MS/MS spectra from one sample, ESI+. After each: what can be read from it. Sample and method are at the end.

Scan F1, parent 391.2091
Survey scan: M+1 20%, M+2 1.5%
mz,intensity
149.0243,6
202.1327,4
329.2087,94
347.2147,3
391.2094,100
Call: Likely formula C20H32O6 ([M+Na]+, ion C20H32NaO6+). (p = 0.78). tR 739 s. CE 32.
Assigned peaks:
  149.0243: C8H5O3+
  329.2087: C19H30NaO3+ (loss of CH2O3)
  391.2094: C20H32NaO6+ precursor

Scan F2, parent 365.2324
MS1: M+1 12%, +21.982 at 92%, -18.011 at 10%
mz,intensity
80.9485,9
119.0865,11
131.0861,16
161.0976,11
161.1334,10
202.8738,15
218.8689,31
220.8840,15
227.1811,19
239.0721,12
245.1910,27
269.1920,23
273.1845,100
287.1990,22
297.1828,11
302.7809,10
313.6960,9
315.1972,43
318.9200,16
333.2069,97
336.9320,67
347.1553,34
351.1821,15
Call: Ion formula probably C21H33O5+. This ion alone may not settle the call. tR 739 s. CE 32.

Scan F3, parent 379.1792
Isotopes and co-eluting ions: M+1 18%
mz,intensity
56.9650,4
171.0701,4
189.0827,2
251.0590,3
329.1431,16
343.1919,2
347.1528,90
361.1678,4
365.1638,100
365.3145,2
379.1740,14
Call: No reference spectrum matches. Ranked ion formulas (unconfirmed): C17H31O7S+, score 0.12. Neutral losses: CH4O to 347.1528. tR 739 s. CE 32.

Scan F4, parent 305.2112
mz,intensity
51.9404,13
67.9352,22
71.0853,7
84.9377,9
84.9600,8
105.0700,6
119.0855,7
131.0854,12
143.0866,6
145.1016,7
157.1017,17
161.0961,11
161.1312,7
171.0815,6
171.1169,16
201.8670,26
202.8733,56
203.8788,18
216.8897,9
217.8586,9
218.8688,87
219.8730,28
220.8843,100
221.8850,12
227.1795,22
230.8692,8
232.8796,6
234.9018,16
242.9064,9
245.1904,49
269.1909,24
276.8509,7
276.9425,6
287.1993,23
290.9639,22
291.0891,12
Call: Ion formula C19H29O3+; adduct and structure open. This scan alone may not settle the call. Much of the strong signal is not assigned to this ion. The spectrum may be mixed. tR 740 s. CE 32.

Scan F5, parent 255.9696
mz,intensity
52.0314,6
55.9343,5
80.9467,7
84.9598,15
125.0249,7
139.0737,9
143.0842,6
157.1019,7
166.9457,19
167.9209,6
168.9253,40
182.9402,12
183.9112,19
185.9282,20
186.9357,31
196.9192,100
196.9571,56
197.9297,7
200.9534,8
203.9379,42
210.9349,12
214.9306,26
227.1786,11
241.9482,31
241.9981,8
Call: Likely inorganic or metal-containing ion. (p = 0.80) The spectrum may be mixed. tR 740 s. CE 32.

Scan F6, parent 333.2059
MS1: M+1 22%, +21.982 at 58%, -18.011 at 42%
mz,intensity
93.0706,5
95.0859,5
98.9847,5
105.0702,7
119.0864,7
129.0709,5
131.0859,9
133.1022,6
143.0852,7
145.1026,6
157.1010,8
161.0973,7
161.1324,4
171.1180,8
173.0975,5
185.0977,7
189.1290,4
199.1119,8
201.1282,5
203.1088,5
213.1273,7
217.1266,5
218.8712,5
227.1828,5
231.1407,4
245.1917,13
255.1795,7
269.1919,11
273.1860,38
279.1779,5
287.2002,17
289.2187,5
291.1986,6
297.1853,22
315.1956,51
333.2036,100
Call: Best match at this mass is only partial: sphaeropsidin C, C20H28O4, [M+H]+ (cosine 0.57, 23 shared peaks). Ranked ion formulas (unconfirmed): C20H29O4+, score 0.96. Top candidate: [M+H]+ of C20H28O4. Under C20H29O4+: main product ions: 315.1956 C20H27O3+, 297.1853 C20H25O2+, 287.2002 C19H27O2+, 273.1860 C18H25O2+, 213.1273 C15H17O+, 201.1282 C14H17O+, 199.1119 C14H15O+, 161.1324 C12H17+, 157.1010 C12H13+, 143.0852 C11H11+, 133.1022 C10H13+, 131.0859 C10H11+, 129.0709 C10H9+, 119.0864 C9H11+, 105.0702 C8H9+, 95.0859 C7H11+, 93.0706 C7H9+. Neutral losses: H2O to 315.1956, 2 H2O to 297.1853, CH2O2 to 287.2002, C2H4O2 to 273.1860. tR 740 s. CE 32.

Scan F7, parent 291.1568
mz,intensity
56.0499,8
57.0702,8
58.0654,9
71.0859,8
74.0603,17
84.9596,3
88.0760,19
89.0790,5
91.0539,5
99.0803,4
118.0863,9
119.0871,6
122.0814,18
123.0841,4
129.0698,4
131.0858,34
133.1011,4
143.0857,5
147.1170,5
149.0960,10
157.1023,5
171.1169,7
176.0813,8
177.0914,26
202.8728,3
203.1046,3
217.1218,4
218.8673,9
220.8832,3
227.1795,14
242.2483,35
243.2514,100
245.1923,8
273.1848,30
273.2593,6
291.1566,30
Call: Ion formula probably C15H24NaO4+. This scan alone may not settle the call. The spectrum may be mixed. tR 741 s. CE 32.

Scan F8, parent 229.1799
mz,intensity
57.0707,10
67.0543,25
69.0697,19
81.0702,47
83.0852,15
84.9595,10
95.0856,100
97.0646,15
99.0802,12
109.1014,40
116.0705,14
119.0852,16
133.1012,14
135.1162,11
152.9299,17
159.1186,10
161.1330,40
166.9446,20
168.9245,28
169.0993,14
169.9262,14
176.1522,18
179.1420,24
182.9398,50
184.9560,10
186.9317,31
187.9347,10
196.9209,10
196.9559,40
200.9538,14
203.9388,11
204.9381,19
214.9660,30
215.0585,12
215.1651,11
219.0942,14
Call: Ion formula probably C13H25O3+. The spectrum may be mixed. tR 741 s. CE 32.

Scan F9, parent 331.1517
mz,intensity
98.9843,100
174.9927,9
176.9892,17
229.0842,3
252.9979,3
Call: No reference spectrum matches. No formula scored well. The spectrum may be mixed. tR 741 s. CE 32.

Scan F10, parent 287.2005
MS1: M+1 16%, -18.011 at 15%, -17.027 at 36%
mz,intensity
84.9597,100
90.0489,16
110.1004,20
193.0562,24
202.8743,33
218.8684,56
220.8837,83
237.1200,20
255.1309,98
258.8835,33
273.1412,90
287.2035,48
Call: Ion formula C19H27O2+; adduct and structure open. This scan alone may not settle the call. Much of the strong signal is not assigned to this ion. tR 741 s. CE 32.

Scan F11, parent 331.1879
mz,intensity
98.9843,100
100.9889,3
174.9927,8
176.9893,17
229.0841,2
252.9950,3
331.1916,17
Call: Ion formula probably C18H28NaO4+. (p = 0.78) The spectrum may be mixed. tR 742 s. CE 32.

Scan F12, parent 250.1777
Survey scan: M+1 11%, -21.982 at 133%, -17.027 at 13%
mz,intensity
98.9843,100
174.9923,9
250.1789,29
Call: Ion formula C13H25NNaO2+; adduct and structure open. This ion alone may not settle the call. tR 742 s. CE 32.

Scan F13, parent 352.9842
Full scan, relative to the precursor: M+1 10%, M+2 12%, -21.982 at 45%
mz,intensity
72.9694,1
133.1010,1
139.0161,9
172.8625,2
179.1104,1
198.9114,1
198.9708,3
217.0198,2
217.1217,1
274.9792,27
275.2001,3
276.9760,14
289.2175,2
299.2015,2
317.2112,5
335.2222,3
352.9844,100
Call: Likely inorganic or metal-containing ion. This scan alone may not settle the call. (p = 0.78). tR 742 s. CE 32.

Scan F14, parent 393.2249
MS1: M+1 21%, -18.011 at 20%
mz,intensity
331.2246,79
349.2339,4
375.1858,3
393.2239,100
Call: Ion formula probably C20H34NaO6+. (p = 0.73). tR 742 s. CE 32.
Assigned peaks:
  331.2246: C19H32NaO3+ (loss of CH2O3)
  393.2239: C20H34NaO6+ precursor

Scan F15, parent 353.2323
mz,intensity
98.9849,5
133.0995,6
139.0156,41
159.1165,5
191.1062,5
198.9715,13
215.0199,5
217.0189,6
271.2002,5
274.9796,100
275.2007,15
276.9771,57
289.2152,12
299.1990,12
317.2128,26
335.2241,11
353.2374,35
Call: Ion formula C20H33O5+; adduct and structure open. This scan alone may not settle the call. The spectrum may be mixed. tR 742 s. CE 32.

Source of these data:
Species: Homo sapiens
MS platform: Thermo Q Exactive HF-X Orbitrap
Study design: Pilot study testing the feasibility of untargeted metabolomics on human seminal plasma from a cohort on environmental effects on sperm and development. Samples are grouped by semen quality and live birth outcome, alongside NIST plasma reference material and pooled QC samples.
This injection: material: seminal plasma; birth outcome: Not-live birth; clinical group: low semen quality; chromatography: Reversed phase; Acquity UPLC HSS T3 C18 (100 x 2.1mm, 1.8um); seminal quality: LSQ
Title: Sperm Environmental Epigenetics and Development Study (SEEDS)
